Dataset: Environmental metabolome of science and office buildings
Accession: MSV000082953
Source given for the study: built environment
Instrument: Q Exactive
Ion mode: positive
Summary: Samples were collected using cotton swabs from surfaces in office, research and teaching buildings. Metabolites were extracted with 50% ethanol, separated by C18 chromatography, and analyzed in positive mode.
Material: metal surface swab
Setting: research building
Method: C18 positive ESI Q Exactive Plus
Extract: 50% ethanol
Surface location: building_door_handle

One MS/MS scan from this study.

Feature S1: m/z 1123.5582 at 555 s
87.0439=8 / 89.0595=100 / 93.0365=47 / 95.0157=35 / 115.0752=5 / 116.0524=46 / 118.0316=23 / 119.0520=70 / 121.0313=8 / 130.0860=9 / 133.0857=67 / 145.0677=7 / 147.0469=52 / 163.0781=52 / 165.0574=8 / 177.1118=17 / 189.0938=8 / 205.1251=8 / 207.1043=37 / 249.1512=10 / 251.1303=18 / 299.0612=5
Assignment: Small ions: 130.0860 C6H12NO2+, 89.0595 C4H9O2+, 87.0439 C4H7O2+. Commonly read as 89.0595 (polyethylene glycol unit), though other structures fit.
